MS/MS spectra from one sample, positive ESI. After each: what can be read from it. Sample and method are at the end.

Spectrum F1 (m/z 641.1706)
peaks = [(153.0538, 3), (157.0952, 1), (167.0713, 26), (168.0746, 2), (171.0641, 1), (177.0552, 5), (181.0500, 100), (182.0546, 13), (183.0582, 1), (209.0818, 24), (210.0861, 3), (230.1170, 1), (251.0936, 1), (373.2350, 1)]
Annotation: Ion formula probably C28H33O17+. Retention 3.8 min.
Assigned peaks: 209.0818 C11H13O4+; 181.0500 C9H9O4+; 177.0552 C10H9O3+; 167.0713 C9H11O3+

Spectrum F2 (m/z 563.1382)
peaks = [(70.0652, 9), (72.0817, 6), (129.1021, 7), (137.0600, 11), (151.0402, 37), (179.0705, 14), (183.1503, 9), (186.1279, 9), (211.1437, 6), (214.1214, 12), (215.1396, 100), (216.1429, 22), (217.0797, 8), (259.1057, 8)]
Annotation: Fragments with one fitting formula: 72.0817 C4H10N+, 70.0652 C4H8N+. Formula: undetermined. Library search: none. Retention 3.8 min.

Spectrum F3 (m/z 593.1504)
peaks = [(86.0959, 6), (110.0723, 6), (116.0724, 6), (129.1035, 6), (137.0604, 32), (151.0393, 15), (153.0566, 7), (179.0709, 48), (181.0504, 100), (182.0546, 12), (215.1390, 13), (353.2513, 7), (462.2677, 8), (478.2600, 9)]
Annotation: Ion formula probably C27H29O15+. Retention 3.8 min.
Assigned peaks: 181.0504 C9H9O4+; 179.0709 C10H11O3+; 151.0393 C8H7O3+; 137.0604 C8H9O2+

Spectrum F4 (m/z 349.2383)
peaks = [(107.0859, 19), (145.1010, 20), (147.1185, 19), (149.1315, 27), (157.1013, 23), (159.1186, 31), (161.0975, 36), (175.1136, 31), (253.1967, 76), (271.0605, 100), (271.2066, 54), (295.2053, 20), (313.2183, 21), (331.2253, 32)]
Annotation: Likely formula C21H32O4 ([M+H]+, ion C21H33O4+). Class: Steroids and steroid derivatives. Retention 3.9 min.
Assigned peaks: 313.2183 C21H29O2+ (2 H2O lost); 295.2053 C21H27O+ (3 H2O lost); 271.2066 C19H27O+ (C2H6O3 lost); 253.1967 C19H25+ (C2H8O4 lost); 161.0975 C11H13O+; 157.1013 C12H13+; 145.1010 C11H13+; 107.0859 C8H11+
Ranked candidates for C21H32O4 [M+H]+: CC(=O)C1(O)CCC2C3CCC4CC(O)CCC4(C)C3C(=O)CC21C, p=0.44; Alfadolone, CC12CC(=O)C3C(CCC4CC(O)CCC43C)C1CCC2C(=O)CO, p=0.30; CC(=O)C1(O)CCC2C3CC(=O)C4CC(O)CCC4(C)C3CCC21C, p=0.06; other, p=0.20

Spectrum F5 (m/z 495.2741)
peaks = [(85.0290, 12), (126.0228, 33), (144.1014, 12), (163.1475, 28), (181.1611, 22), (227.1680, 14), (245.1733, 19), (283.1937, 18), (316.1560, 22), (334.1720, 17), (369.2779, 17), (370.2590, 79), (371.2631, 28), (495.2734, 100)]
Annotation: Likely formula C22H42N2O8S ([M+H]+, ion C22H43N2O8S+). Retention 3.9 min.
Assigned peaks: 370.2590 C20H36NO5+; 369.2779 C20H37N2O4+; 283.1937 C19H25NO+•; 227.1680 C16H21N+•; 126.0228 C2H8NO3S+; 85.0290 C4H5O2+
Ranked candidates for C22H42N2O8S [M+H]+: C[N+](C)(C)CC(CC(=O)[O-])OC(=O)CCCCCCCCCCCC(=O)NCCS(=O)(=O)O (in silico), p=0.21; other, p=0.79

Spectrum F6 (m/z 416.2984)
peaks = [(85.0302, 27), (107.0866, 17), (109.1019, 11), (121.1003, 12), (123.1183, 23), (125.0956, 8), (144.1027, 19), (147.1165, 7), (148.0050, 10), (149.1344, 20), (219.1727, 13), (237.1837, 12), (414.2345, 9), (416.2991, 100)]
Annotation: Fragments with one fitting formula: 147.1165 C11H15+, 144.1027 C7H14NO2+, 123.1183 C9H15+, 109.1019 C8H13+, 107.0866 C8H11+. Formula: undetermined. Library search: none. Retention 3.9 min.

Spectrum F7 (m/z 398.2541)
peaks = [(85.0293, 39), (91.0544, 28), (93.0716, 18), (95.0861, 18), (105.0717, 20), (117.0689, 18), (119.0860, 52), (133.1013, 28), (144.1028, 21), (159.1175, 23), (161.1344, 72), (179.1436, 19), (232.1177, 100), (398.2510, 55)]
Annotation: Fragments with one fitting formula: 159.1175 C12H15+, 144.1028 C7H14NO2+, 133.1013 C10H13+, 119.0860 C9H11+, 95.0861 C7H11+, 91.0544 C7H7+, 85.0293 C4H5O2+. Often a marker: 91.0544 (benzyl or tropylium); isomers are possible. Formula: undetermined. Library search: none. Retention 4.0 min.

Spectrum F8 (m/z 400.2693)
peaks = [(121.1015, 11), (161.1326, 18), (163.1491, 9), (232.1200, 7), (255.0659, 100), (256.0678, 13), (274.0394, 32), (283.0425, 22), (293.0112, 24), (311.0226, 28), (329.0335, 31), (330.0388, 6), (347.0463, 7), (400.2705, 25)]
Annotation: The ion is C21H38NO6+. This scan alone may not settle the call. Much of the strong signal is not assigned to this ion. Retention 4.0 min.

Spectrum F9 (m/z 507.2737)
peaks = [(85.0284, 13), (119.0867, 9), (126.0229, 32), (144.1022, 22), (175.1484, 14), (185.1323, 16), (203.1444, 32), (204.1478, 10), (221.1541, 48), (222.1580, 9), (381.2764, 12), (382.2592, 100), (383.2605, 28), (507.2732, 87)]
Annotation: Ion formula probably C23H43N2O8S+. Retention 4.1 min.
Assigned peaks: 507.2732 C23H43N2O8S+ precursor; 382.2592 C21H36NO5+; 381.2764 C21H37N2O4+; 221.1541 C14H21O2+; 203.1444 C14H19O+; 185.1323 C14H17+; 175.1484 C13H19+; 144.1022 C7H14NO2+; 126.0229 C2H8NO3S+; 119.0867 C9H11+; 85.0284 C4H5O2+

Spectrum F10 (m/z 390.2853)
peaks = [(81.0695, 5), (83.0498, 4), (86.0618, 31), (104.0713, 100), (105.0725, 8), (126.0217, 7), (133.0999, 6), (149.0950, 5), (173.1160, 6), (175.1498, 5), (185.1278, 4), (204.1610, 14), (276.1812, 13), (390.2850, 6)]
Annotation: Fragments with one fitting formula: 104.0713 C4H10NO2+, 81.0695 C6H9+. Formula: undetermined. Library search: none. Retention 4.2 min.

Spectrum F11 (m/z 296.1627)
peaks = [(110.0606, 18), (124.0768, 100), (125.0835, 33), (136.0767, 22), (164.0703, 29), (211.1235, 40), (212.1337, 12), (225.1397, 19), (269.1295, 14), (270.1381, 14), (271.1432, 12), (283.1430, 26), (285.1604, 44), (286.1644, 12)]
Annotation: Fragments with one fitting formula: 136.0767 C8H10NO+, 124.0768 C7H10NO+, 110.0606 C6H8NO+. Often a marker: 136.0767 (tyrosine immonium); isomers are possible. Formula: undetermined. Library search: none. Retention 4.2 min.

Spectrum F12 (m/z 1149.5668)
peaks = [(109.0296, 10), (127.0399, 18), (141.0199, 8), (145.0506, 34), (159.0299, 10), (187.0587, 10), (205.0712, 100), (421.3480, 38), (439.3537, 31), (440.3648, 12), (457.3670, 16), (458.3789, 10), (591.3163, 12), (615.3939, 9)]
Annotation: Likely formula C55H88O25 ([M+H]+, ion C55H89O25+). Retention 4.2 min.
Assigned peaks: 458.3789 C30H50O3+•; 457.3670 C30H49O3+; 440.3648 C30H48O2+•; 421.3480 C30H45O+; 205.0712 C8H13O6+; 159.0299 C6H7O5+; 145.0506 C6H9O4+; 127.0399 C6H7O3+; 109.0296 C6H5O2+
Ranked candidates for C55H88O25 [M+H]+: CC(=O)OCC1OC(OC2C(O)COC(OC3C(O)C(C)(C)CC4C5=CCC6C7(C)CCC(OC8OC(C(=O)O)C(O)C(O)C8OC8OC(CO)C(O)C(O)C8O)C(C)(CO)C7CCC6(C)C5(C)CCC43C)C2O)C(O)C(O)C1O (in silico), p=0.11; other, p=0.89

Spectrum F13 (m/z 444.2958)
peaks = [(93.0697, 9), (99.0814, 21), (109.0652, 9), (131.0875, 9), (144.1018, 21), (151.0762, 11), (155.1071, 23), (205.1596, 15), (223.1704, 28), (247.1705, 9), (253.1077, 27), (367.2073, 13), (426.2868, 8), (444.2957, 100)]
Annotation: Ion formula probably C23H42NO7+. Retention 4.2 min.
Assigned peaks: 444.2957 C23H42NO7+ precursor; 426.2868 C23H40NO6+ (H2O lost); 223.1704 C14H23O2+; 205.1596 C14H21O+; 155.1071 C9H15O2+; 151.0762 C9H11O2+; 144.1018 C7H14NO2+; 109.0652 C7H9O+; 99.0814 C6H11O+; 93.0697 C7H9+

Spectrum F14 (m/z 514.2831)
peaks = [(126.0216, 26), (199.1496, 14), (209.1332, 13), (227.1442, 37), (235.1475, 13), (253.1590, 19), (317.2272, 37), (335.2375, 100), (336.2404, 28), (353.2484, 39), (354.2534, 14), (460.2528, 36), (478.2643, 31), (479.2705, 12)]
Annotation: Tentatively 7-oxo-taurodeoxycholate, CC(CCC(=O)NCCS(=O)(=O)O)C1CCC2C3C(=O)CC4CC(O)CCC4(C)C3CC(O)C12C (C26H43NO7S, [M+H]+). Class: Steroids and steroid derivatives. Retention 4.3 min.
Assigned peaks: 478.2643 C26H40NO5S+ (2 H2O lost); 460.2528 C26H38NO4S+ (3 H2O lost); 353.2484 C24H33O2+; 335.2375 C24H31O+; 317.2272 C24H29+; 253.1590 C18H21O+; 227.1442 C16H19O+; 209.1332 C16H17+; 199.1496 C15H19+; 126.0216 C2H8NO3S+
Ranked candidates for C26H43NO7S [M+H]+: 7-oxo-taurodeoxycholate, CC(CCC(=O)NCCS(=O)(=O)O)C1CCC2C3C(=O)CC4CC(O)CCC4(C)C3CC(O)C12C, p=0.69; other, p=0.31

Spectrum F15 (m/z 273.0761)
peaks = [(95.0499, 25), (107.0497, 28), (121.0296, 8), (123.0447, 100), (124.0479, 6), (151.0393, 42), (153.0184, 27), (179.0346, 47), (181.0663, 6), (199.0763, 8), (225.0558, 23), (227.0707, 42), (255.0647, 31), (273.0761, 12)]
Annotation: Tentatively BIDD:ER0071, O=C1c2c(O)cc(O)cc2OCC1c1ccc(O)cc1 (C15H12O5, [M+H]+). Class: Isoflavonoids. Retention 4.3 min.
Assigned peaks: 273.0761 C15H13O5+ precursor; 227.0707 C14H11O3+ (CH2O2 lost); 225.0558 C14H9O3+ (CH4O2 lost); 199.0763 C13H11O2+ (C2H2O3 lost); 181.0663 C13H9O+ (C2H4O4 lost); 179.0346 C9H7O4+ (C6H6O lost); 153.0184 C7H5O4+; 151.0393 C8H7O3+; 123.0447 C7H7O2+; 121.0296 C7H5O2+; 107.0497 C7H7O+; 95.0499 C6H7O+
Ranked candidates for C15H12O5 [M+H]+: BIDD:ER0071, O=C1c2c(O)cc(O)cc2OCC1c1ccc(O)cc1, p=0.52; 6-Hydroxydihydrodaidzein, O=C1c2cc(O)c(O)cc2OCC1c1ccc(O)cc1, p=0.18; 8-Hydroxydihydrodaidzein, O=C1c2ccc(O)c(O)c2OCC1c1ccc(O)cc1, p=0.05; 7,8-dihydroxy-3-(4-hydroxyphenyl)-3,4-dihydrochromen-2-one, O=C1Oc2c(ccc(O)c2O)CC1c1ccc(O)cc1, p=0.04; other, p=0.21

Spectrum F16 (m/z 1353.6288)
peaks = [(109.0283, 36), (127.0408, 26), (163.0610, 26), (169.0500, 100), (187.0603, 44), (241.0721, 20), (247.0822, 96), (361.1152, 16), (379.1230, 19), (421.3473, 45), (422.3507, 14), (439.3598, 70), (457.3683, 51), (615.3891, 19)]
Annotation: Likely formula C63H100O31 ([M+H]+, ion C63H101O31+). Retention 4.4 min.
Assigned peaks: 457.3683 C30H49O3+; 439.3598 C30H47O2+; 421.3473 C30H45O+; 379.1230 C15H23O11+; 361.1152 C15H21O10+; 247.0822 C10H15O7+; 241.0721 C11H13O6+; 187.0603 C8H11O5+; 169.0500 C8H9O4+; 163.0610 C6H11O5+; 109.0283 C6H5O2+
Ranked candidates for C63H100O31 [M+H]+: CC(=O)OCC1OC(OC2C(O)COC(OC3C(O)C(C)(C)CC4C5=CCC6C7(C)CCC(OC8OC(C(=O)O)C(O)C(O)C8OC8OC(CO)C(O)C(O)C8OC8OC(CO)C(O)C(O)C8O)C(C)(CO)C7CCC6(C)C5(C)CCC43C)C2O)C(O)C(O)C1OC(C)=O (in silico), p=0.07; CC(=O)OCC1OC(OC2C(O)COC(OC3C(O)C(C)(C)CC4C5=CCC6C7(C)CCC(OC8OC(C(=O)O)C(O)C(O)C8OC8OC(CO)C(O)C(O)C8OC8OC(CO)C(O)C(O)C8O)C(C)(CO)C7CCC6(C)C5(C)CCC43C)C2O)C(O)C(OC(C)=O)C1O (in silico), p=0.05; other, p=0.88

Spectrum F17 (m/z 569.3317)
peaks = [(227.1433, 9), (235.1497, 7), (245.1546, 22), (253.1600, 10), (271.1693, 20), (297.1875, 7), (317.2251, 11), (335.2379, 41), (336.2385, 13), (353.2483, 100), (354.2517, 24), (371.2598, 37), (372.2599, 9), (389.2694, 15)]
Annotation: Likely formula C30H48O10 ([M+H]+, ion C30H49O10+). Much of the strong signal is not assigned to this ion. Retention 4.5 min.

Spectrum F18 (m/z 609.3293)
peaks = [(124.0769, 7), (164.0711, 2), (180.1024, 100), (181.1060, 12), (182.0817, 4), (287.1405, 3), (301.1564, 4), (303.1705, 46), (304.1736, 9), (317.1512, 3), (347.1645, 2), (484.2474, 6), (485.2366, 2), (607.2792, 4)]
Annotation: Likely formula C33H44N4O7 ([M+H]+, ion C33H45N4O7+). Retention 4.5 min.
Assigned peaks: 303.1705 C17H23N2O3+; 180.1024 C10H14NO2+; 124.0769 C7H10NO+
Ranked candidates for C33H44N4O7 [M+H]+: CCC1=C(C)C(Cc2[nH]c(Cc3[nH]c(CC4NC(=O)C(C)=C4CCO)c(C)c3CCC(=O)O)c(CCC(=O)O)c2C)NC1=O, p=0.30; CC=C1C(=O)NC(Cc2[nH]c(Cc3[nH]c(=CC4NC(=O)C(C)C4CC)c(=CO)c3CCC(=O)O)c(CCC(=O)O)c2C)C1C, p=0.04; CCC1C(=O)NC(Cc2[nH]c(Cc3[nH]c(C=C4NC(=O)C(C)C4CC)c(C)c3CCC(=O)O)c(CCC(=O)O)c2C)C1=CO, p=0.04; other, p=0.62

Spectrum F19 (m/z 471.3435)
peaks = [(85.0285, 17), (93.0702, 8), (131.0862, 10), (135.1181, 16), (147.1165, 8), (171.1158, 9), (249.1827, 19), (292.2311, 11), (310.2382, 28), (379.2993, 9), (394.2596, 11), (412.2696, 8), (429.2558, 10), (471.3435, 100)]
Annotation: Ion formula probably C25H47N2O6+. Retention 4.6 min.
Assigned peaks: 471.3435 C25H47N2O6+ precursor; 412.2696 C22H38NO6+ (C3H9N lost); 394.2596 C22H36NO5+ (C3H11NO lost); 310.2382 C18H32NO3+; 249.1827 C11H25N2O4+; 147.1165 C11H15+; 135.1181 C10H15+; 131.0862 C10H11+; 93.0702 C7H9+; 85.0285 C4H5O2+

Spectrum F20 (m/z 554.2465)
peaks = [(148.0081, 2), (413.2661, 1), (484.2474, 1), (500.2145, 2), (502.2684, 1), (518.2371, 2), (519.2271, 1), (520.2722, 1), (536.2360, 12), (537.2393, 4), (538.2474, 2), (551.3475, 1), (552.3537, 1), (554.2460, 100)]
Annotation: Losses from the precursor: H2O to 536.2360, 3 H2O to 500.2145. Formula: undetermined. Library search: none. Retention 4.6 min.

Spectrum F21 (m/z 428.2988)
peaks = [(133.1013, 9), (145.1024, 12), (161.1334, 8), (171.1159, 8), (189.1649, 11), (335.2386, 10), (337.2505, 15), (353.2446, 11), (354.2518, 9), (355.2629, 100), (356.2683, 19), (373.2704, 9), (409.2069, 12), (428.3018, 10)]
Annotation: Ion formula probably C23H42NO6+. This scan alone may not settle the call. Much of the strong signal is not assigned to this ion. Retention 4.6 min.

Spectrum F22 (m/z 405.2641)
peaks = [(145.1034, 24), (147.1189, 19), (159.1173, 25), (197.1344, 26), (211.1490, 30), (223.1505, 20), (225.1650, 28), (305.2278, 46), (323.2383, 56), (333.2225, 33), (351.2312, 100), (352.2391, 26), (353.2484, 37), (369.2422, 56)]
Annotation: The ion is C24H37O5+. Class: Steroids and steroid derivatives. Retention 4.8 min.
Assigned peaks: 369.2422 C24H33O3+ (2 H2O lost); 352.2391 C24H32O2+•; 333.2225 C24H29O+ (H8O4 lost); 323.2383 C23H31O+ (CH6O4 lost); 305.2278 C23H29+; 225.1650 C17H21+; 211.1490 C16H19+; 197.1344 C15H17+; 159.1173 C12H15+

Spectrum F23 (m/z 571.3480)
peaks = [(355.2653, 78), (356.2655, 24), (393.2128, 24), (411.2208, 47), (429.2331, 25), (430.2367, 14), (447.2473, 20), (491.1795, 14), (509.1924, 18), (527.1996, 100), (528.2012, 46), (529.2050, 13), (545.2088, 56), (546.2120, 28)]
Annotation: The ion is C30H51O10+. This scan alone may not settle the call. Much of the strong signal is not assigned to this ion. Retention 4.8 min.

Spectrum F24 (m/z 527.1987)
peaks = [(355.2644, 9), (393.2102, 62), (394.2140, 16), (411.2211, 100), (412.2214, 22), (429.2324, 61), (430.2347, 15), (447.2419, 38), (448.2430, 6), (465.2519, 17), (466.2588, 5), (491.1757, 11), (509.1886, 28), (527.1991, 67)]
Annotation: Losses from the precursor: H2O to 509.1886, SO3 to 447.2419. Tentative formulas, best first: C25H36ClN2O6S+ 0.10. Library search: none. Retention 4.8 min.

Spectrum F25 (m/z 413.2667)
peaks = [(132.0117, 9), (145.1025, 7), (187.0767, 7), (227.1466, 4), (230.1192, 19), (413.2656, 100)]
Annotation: Ion formula probably C24H38NaO4+. This scan alone may not settle the call. Retention 4.8 min.

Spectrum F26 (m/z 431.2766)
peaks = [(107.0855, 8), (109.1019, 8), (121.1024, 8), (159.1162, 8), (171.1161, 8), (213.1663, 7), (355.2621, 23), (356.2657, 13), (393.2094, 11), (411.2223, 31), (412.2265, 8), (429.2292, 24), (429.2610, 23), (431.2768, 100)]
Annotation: The ion is C24H40NaO5+. Retention 4.9 min.

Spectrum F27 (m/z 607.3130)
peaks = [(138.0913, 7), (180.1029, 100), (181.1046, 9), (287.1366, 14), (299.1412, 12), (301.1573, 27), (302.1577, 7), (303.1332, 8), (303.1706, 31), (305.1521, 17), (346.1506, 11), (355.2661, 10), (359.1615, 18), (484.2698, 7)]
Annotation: Ion formula probably C33H43N4O7+. Retention 4.9 min.
Assigned peaks: 484.2698 C28H38NO6+; 359.1615 C19H23N2O5+; 355.2661 C24H35O2+; 346.1506 C13H22N4O7+•; 305.1521 C16H21N2O4+; 303.1706 C17H23N2O3+; 301.1573 C17H21N2O3+; 299.1412 C17H19N2O3+; 287.1366 C11H19N4O5+; 180.1029 C10H14NO2+; 138.0913 C8H12NO+

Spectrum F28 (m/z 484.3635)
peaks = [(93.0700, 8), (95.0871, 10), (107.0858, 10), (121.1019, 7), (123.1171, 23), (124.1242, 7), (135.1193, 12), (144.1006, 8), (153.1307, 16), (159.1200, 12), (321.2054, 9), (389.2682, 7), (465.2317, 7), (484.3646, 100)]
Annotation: Ion formula probably C27H50NO6+. This scan alone may not settle the call. Retention 4.9 min.

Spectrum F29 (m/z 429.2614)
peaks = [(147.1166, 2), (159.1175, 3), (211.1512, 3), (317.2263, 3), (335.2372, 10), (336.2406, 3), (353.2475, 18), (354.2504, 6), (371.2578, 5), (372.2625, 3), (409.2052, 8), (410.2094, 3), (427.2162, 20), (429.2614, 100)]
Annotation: The ion is C24H38NaO5+. Retention 5.0 min.

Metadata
Sample origin: Acinonyx jubatus
Acquired on: maXis
Study design: Fecal metabolomics of captive cheetahs, some with cheetah liver necrosis syndrome, during a diet change, plus diet and environmental samples.
Health: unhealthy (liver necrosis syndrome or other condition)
Material: feces
Treatment: Special Beef diet
Study: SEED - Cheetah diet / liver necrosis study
